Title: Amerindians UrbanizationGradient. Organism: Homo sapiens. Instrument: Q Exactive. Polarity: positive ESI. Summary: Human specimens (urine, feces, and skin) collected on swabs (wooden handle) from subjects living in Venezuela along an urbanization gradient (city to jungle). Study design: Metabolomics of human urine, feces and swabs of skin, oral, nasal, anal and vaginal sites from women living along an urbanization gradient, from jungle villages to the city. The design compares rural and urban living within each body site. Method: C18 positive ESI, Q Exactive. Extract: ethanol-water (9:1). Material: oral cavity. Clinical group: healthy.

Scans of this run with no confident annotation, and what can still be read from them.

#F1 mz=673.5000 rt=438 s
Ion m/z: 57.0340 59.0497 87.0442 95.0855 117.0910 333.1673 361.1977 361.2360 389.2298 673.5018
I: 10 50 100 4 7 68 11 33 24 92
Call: Formula candidates: C36H69N2O9+ (95% of fragment height). Small ions: 87.0442 C4H7O2+, 59.0497 C3H7O+, 57.0340 C3H5O+.

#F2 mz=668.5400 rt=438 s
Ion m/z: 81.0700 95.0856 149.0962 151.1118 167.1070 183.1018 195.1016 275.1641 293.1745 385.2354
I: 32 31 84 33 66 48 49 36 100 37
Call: Small ions: 95.0856 C7H11+, 81.0700 C6H9+.

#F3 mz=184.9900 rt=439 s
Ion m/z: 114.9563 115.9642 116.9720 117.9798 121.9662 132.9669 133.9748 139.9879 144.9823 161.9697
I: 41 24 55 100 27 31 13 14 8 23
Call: Likely inorganic or metal-containing ion. (p = 0.80)

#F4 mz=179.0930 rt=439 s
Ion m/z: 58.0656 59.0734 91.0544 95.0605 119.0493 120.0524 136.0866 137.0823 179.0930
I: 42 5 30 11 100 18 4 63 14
assignment: [C3H8N+] - - [C5H7N2+ (loss of C3H4N2O)] - - [C7H10N3+ (loss of HNCO)] [C6H9N4+ (loss of C2H2O)] [precursor]
Call: Composition C8H11N4O+; not identified further. (p = 0.99)

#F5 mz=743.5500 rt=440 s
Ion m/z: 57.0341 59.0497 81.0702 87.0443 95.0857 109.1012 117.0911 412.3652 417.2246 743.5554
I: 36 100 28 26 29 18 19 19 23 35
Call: Small ions: 109.1012 C8H13+, 95.0857 C7H11+, 87.0443 C4H7O2+, 81.0702 C6H9+, 59.0497 C3H7O+, 57.0341 C3H5O+.

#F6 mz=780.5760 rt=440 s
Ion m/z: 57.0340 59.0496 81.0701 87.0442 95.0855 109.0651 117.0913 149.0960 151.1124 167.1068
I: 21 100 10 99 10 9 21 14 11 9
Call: Small ions: 151.1124 C10H15O+, 117.0913 C6H13O2+, 109.0651 C7H9O+, 95.0855 C7H11+, 87.0442 C4H7O2+, 81.0701 C6H9+, 59.0496 C3H7O+, 57.0340 C3H5O+.

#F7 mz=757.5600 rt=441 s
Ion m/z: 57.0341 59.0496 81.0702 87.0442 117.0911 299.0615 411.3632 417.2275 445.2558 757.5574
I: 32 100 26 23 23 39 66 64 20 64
assignment: [C3H5O+] [C3H7O+] [C6H9+] [C4H7O2+] [C6H13O2+] - [C29H47O+] [C24H33O6+] - [precursor]
Call: Ion formula probably C46H77O8+. (p = 0.53)

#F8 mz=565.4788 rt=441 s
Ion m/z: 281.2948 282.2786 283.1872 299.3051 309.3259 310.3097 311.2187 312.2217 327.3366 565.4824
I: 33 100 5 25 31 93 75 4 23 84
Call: Formula candidates: C30H65N2O7+ (92% of fragment height).

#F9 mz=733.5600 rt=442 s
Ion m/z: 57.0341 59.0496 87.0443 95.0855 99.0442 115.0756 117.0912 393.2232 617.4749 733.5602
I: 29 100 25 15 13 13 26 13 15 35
assignment: [C3H5O+] [C3H7O+] [C4H7O2+] [C7H11+] [C5H7O2+] [C6H11O2+] [C6H13O2+] - [C36H66NaO6+] [precursor]
Call: Ion formula probably C42H78NaO8+. This ion alone may not settle the call. (p = 0.53)

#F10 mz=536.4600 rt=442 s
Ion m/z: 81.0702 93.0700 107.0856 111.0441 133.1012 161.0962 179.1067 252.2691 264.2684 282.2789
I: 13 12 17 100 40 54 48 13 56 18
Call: Small ions: 107.0856 C8H11+, 93.0700 C7H9+, 81.0702 C6H9+.

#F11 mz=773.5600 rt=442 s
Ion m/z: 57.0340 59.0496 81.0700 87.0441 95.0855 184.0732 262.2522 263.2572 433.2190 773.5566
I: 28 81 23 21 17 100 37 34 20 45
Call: Small ions: 95.0855 C7H11+, 87.0441 C4H7O2+, 81.0700 C6H9+, 59.0496 C3H7O+, 57.0340 C3H5O+.

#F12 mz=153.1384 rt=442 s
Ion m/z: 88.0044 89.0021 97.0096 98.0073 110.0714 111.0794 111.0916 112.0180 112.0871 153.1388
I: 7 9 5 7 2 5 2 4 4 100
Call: Composition C9H17N2+; not identified further. A better scan would help confirm this.

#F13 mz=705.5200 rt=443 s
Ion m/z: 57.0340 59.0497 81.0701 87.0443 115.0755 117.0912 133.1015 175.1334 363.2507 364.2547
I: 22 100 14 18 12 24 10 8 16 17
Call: Formula candidates: C37H74N2O8P+ (96% of fragment height). Small ions: 117.0912 C6H13O2+, 87.0443 C4H7O2+, 81.0701 C6H9+, 59.0497 C3H7O+, 57.0340 C3H5O+.

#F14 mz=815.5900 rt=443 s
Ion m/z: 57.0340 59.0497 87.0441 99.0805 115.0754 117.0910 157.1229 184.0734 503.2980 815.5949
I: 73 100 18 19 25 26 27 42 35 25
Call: Small ions: 157.1229 C9H17O2+, 87.0441 C4H7O2+, 59.0497 C3H7O+, 57.0340 C3H5O+.

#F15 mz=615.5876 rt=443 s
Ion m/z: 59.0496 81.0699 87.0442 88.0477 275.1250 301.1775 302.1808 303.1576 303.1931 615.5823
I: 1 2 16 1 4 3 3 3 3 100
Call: Small ions: 87.0442 C4H7O2+, 81.0699 C6H9+, 59.0496 C3H7O+.

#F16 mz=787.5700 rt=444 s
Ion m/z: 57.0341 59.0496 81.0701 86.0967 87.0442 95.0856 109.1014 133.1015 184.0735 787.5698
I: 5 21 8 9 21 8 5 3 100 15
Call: Small ions: 109.1014 C8H13+, 95.0856 C7H11+, 87.0442 C4H7O2+, 86.0967 C5H12N+, 81.0701 C6H9+, 59.0496 C3H7O+, 57.0341 C3H5O+.

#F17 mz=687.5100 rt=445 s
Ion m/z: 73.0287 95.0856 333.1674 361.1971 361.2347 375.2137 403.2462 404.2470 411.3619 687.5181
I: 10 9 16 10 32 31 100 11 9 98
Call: Small ions: 95.0856 C7H11+, 73.0287 C3H5O2+.

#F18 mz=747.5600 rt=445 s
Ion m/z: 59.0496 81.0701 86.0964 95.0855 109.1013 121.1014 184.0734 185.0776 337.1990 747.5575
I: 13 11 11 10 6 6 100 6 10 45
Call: Small ions: 109.1013 C8H13+, 95.0855 C7H11+, 86.0964 C5H12N+, 81.0701 C6H9+, 59.0496 C3H7O+.

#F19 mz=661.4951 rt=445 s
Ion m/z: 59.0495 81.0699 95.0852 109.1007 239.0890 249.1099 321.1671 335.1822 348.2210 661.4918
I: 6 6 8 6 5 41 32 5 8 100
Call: Small ions: 109.1007 C8H13+, 95.0852 C7H11+, 81.0699 C6H9+, 59.0495 C3H7O+.

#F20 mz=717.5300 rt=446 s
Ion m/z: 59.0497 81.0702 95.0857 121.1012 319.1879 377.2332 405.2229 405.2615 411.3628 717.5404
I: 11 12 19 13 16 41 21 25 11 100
assignment: [C3H7O+] [C6H9+] [C7H11+] - [C17H28NaO4+] [C22H33O5+] [C21H34NaO6+] - [C29H47O+] -
Call: Ion formula probably C41H74NaO8+. (p = 0.51)

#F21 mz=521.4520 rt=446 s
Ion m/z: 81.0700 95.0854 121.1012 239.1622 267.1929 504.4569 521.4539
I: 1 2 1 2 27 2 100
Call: Formula candidates: C28H61N2O6+ (81% of fragment height). Small ions: 95.0854 C7H11+.

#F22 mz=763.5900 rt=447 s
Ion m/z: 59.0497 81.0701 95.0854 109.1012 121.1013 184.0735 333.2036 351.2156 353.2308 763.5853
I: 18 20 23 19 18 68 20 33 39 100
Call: Small ions: 109.1012 C8H13+, 95.0854 C7H11+, 81.0701 C6H9+, 59.0497 C3H7O+.

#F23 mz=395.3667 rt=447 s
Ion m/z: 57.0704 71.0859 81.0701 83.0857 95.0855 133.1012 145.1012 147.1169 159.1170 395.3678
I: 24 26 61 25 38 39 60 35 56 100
assignment: [C4H9+] [C5H11+] [C6H9+] [C6H11+] [C7H11+] - [C11H13+] [C11H15+] [C12H15+] [precursor]
Call: Ion C29H47+, likely [M+H-2H2O]+ of C29H50O2; structure open. (p = 0.86)

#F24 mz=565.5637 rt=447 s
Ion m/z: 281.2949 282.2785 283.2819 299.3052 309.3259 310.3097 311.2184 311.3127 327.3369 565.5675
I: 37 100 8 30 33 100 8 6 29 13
assignment: [C18H37N2+] [C18H36NO+] - [C18H39N2O+] [C20H41N2+] [C20H40NO+] - - [C20H43N2O+] [precursor]
Call: Likely N-[2-(hexadecanoylamino)ethyl]octadecanamide, CCCCCCCCCCCCCCCCCC(=O)NCCNC(=O)CCCCCCCCCCCCCCC or a close isomer (C36H72N2O2, [M+H]+). Likely class: Fatty Acyls. (p = 0.73).
Candidates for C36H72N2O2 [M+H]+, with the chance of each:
  N-[2-(hexadecanoylamino)ethyl]octadecanamide, CCCCCCCCCCCCCCCCCC(=O)NCCNC(=O)CCCCCCCCCCCCCCC: 0.73
  not listed: 0.27

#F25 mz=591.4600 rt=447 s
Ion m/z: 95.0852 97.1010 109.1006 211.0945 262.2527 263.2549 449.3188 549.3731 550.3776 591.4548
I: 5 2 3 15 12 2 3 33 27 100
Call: Small ions: 109.1006 C8H13+, 97.1010 C7H13+, 95.0852 C7H11+.

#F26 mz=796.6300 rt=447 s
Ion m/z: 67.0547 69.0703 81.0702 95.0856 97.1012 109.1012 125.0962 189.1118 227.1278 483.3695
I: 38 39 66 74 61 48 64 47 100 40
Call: Small ions: 109.1012 C8H13+, 97.1012 C7H13+, 95.0856 C7H11+, 81.0702 C6H9+, 69.0703 C5H9+, 67.0547 C5H7+.

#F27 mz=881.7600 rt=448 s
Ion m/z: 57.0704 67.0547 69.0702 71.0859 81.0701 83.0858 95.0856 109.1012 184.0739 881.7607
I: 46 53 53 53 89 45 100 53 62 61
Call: Small ions: 109.1012 C8H13+, 95.0856 C7H11+, 83.0858 C6H11+, 81.0701 C6H9+, 71.0859 C5H11+, 69.0702 C5H9+, 67.0547 C5H7+, 57.0704 C4H9+.

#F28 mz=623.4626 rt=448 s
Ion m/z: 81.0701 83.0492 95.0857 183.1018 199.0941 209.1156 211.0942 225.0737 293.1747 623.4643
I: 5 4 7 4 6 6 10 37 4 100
assignment: [C6H9+] [C5H7O+] [C7H11+] [C10H15O3+] [C8H16NaO4+] [C10H18NaO3+] [C9H16NaO4+] [C9H14NaO5+] [C17H25O4+] [precursor]
Call: Ion formula probably C38H64NaO5+. This ion alone may not settle the call. (p = 0.64)

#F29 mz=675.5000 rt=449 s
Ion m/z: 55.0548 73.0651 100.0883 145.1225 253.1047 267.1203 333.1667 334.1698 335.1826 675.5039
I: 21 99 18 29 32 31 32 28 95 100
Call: Small ions: 145.1225 C8H17O2+, 73.0651 C4H9O+, 55.0548 C4H7+.

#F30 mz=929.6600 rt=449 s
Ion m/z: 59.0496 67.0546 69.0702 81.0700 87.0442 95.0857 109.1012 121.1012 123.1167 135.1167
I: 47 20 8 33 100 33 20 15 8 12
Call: Small ions: 135.1167 C10H15+, 123.1167 C9H15+, 109.1012 C8H13+, 95.0857 C7H11+, 87.0442 C4H7O2+, 81.0700 C6H9+, 69.0702 C5H9+, 67.0546 C5H7+, 59.0496 C3H7O+.

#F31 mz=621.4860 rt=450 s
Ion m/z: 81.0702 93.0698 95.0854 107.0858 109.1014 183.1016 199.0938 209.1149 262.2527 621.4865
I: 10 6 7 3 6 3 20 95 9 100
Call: Small ions: 109.1014 C8H13+, 95.0854 C7H11+, 93.0698 C7H9+, 81.0702 C6H9+.

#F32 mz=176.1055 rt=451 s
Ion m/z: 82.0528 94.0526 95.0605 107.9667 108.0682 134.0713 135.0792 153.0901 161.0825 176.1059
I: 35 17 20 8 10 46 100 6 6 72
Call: Not annotated.

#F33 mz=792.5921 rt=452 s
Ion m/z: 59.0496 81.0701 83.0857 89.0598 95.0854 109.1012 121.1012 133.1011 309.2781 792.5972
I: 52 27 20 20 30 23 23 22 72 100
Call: Small ions: 109.1012 C8H13+, 95.0854 C7H11+, 89.0598 C4H9O2+, 83.0857 C6H11+, 81.0701 C6H9+, 59.0496 C3H7O+.

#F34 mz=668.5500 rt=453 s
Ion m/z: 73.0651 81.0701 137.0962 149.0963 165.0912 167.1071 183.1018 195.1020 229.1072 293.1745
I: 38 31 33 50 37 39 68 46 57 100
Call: Small ions: 81.0701 C6H9+, 73.0651 C4H9O+.
